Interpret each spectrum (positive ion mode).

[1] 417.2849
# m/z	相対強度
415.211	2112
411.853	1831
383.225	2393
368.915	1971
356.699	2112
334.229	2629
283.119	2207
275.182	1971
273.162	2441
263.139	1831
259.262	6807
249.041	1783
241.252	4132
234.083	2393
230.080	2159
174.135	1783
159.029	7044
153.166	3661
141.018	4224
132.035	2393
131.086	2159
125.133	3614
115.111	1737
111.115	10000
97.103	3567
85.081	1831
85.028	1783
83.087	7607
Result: Ion formula probably C22H41O7+. Eluted at 340 s.

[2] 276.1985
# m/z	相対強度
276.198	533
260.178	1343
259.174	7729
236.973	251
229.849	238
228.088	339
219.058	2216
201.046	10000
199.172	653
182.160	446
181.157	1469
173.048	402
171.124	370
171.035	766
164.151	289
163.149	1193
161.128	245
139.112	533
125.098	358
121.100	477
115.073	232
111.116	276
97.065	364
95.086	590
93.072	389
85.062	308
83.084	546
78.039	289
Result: No formula scored well. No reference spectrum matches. Eluted at 342 s.

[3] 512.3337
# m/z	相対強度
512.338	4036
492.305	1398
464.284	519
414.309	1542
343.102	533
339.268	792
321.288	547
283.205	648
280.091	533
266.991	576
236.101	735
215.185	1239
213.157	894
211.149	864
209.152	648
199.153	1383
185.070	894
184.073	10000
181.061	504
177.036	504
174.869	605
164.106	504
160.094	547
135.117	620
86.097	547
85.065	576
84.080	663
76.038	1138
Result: Ion formula probably C24H51NO8P+. Likely class: Glycerophospholipids. Eluted at 343 s.
Annotated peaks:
- 84.080 C5H10N+
- 85.065 C5H9O+
- 135.117 C10H15+
- 164.106 C10H14NO+
- 184.073 C5H15NO4P+
- 209.152 C13H21O2+
- 512.338 C24H51NO8P+ (precursor)

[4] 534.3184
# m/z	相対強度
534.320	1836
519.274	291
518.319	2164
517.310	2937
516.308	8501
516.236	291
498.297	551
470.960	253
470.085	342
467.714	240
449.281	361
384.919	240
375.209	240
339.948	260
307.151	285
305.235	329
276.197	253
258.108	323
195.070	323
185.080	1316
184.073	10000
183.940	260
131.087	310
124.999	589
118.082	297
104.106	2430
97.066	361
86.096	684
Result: Likely the lipid PC 18:2 (C26H48NO8P, [M+H]+). Eluted at 343 s.
Annotated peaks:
- 86.096 C5H12N+
- 104.106 C5H14NO+
- 124.999 C2H6O4P+
- 184.073 C5H15NO4P+
- 185.080 C9H13O4+
- 498.297 C26H45NO6P+ (loss of 2 H2O)
- 516.308 C26H47NO7P+ (loss of H2O)

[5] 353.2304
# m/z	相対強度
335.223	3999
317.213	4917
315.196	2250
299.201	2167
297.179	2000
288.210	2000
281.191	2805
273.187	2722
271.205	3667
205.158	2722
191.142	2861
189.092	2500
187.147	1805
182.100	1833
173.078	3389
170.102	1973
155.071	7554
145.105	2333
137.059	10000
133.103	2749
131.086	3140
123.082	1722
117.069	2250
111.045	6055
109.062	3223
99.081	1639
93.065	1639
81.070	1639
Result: Ion formula probably C20H33O5+. The call may need more than this one scan. Eluted at 345 s.

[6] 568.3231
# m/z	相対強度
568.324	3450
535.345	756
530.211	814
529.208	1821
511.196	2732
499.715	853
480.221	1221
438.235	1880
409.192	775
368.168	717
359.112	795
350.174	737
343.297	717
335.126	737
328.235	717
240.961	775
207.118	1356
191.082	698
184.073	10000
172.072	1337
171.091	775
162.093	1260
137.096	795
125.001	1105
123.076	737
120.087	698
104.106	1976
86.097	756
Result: Tentatively the lipid PC 18:1;O2 (C26H50NO10P, [M+H]+). This scan alone may not settle the call. Eluted at 345 s.
Annotated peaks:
- 104.106 C5H14NO+
- 137.096 C9H13O+
- 172.072 C4H15NO4P+
- 184.073 C5H15NO4P+
- 191.082 C8H16O3P+
- 568.324 C26H51NO10P+ (precursor)

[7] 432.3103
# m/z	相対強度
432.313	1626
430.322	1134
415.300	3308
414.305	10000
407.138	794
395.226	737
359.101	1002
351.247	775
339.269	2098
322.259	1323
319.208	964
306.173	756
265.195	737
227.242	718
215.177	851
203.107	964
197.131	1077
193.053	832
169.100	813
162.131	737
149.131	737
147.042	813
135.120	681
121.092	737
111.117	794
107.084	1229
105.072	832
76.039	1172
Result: The ion is C26H42NO4+. Eluted at 346 s.

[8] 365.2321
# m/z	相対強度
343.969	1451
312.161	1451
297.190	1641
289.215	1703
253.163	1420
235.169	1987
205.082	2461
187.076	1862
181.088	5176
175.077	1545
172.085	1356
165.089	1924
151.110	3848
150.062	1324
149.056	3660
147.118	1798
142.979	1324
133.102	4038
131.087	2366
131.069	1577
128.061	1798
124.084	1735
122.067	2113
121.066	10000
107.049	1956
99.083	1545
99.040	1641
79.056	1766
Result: The ion is C21H33O5+. This scan alone may not settle the call. Some main peaks are unassigned, so the spectrum may be mixed. Eluted at 346 s.

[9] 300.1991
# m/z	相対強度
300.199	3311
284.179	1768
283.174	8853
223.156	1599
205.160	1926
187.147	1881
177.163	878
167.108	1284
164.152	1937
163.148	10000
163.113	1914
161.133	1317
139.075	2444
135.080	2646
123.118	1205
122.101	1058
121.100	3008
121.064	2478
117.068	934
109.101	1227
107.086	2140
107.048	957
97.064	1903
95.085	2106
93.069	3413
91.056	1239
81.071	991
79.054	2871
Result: Ion formula probably C16H30NO2S+. Eluted at 348 s.
Structure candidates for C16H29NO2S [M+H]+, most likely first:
- 4% 1-(3-methyl-1-adamantyl)-4-methylsulfonylbutan-1-amine, CC12CC3CC(C1)CC(C(N)CCCS(C)(=O)=O)(C3)C2
- 3% 1-(3,5-dimethyl-1-adamantyl)-3-methylsulfonylpropan-1-amine, CC12CC3CC(C)(C1)CC(C(N)CCS(C)(=O)=O)(C3)C2
- 3% N-[1-(1-adamantyl)ethyl]-1-methylsulfonylpropan-2-amine, CC(CS(C)(=O)=O)NC(C)C12CC3CC(CC(C3)C1)C2
- 90% something else
Annotated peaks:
- 79.054 C6H7+
- 93.069 C7H9+
- 95.085 C7H11+
- 97.064 C6H9O+
- 107.086 C8H11+
- 109.101 C8H13+
- 121.064 C8H9O+
- 135.080 C9H11O+
- 139.075 C8H11O2+
- 163.148 C12H19+
- 177.163 C13H21+
- 187.147 C14H19+
- 223.156 C13H21NO2+•
- 300.199 C16H30NO2S+ (precursor)

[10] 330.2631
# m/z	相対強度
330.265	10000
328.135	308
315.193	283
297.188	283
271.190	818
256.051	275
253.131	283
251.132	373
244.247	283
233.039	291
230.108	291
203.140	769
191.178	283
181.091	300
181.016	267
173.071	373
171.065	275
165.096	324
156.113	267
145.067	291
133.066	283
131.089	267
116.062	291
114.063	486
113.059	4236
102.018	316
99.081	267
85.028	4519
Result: Ion formula probably C18H36NO4+. Eluted at 349 s.
Annotated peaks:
- 85.028 C4H5O2+
- 99.081 C6H11O+
- 102.018 C3H4NO3+
- 113.059 C6H9O2+
- 171.065 C8H11O4+
- 271.190 C15H27O4+ (loss of C3H9N)
- 330.265 C18H36NO4+ (precursor)

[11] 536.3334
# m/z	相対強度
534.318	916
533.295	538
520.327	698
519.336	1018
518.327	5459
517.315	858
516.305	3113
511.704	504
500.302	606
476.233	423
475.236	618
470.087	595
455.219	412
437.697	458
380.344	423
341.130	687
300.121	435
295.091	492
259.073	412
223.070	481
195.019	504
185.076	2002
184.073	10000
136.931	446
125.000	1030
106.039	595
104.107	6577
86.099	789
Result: Ion C26H51NO8P+, likely [M+H]+ of C26H50NO8P; structure open. Likely class: Glycerophospholipids. This scan alone may not settle the call. Eluted at 351 s.
Annotated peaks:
- 104.107 C5H14NO+
- 125.000 C2H6O4P+
- 184.073 C5H15NO4P+
- 259.073 C11H16O5P+

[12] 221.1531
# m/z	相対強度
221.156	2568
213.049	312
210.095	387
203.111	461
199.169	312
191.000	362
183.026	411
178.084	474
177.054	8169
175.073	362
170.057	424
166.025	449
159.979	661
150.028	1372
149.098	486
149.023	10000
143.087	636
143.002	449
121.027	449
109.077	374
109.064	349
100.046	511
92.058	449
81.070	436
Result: Ion formula probably C14H21O2+. This scan alone may not settle the call. Some main peaks are unassigned, so the spectrum may be mixed. Eluted at 351 s.

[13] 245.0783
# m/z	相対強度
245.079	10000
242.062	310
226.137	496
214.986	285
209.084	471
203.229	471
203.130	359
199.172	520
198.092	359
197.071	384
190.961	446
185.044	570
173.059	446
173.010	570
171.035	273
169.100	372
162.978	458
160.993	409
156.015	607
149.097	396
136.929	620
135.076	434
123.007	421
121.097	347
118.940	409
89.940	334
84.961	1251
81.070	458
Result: Ion formula probably C12H14NaO4+. This scan alone may not settle the call. Eluted at 352 s.

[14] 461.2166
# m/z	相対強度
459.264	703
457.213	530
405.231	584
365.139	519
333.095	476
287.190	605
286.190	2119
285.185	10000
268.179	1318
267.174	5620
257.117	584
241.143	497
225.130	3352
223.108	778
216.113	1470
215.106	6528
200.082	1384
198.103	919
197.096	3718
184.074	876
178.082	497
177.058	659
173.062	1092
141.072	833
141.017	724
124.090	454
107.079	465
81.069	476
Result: The ion is C25H33O8+. This scan alone may not settle the call. Eluted at 353 s.
Annotated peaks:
- 81.069 C6H9+
- 141.017 C6H5O4+
- 197.096 C14H13O+
- 200.082 C13H12O2+•
- 215.106 C14H15O2+
- 241.143 C13H21O4+
- 257.117 C16H17O3+
- 267.174 C19H23O+
- 285.185 C19H25O2+
- 333.095 C17H17O7+

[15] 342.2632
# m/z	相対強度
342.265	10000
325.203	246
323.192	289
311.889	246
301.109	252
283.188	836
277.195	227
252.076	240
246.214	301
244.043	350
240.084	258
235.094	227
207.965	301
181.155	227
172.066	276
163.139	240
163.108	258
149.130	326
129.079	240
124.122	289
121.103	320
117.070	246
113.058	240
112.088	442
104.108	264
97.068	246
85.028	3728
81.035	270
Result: Neutral losses: C3H9N to 283.188. Low-mass fragments fit 117.070 C9H9+, 85.028 C4H5O2+. No formula scored well. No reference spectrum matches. Eluted at 355 s.

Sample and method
Organism: Homo sapiens
Instrument: maXis 4G
Preparation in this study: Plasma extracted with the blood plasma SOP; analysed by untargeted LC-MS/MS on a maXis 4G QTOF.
Material: blood plasma
Clinical group: healthy
Project: Nobel twin study blood plasma
Tags: blood, serum, twins, NAFLD, Cirrhosis
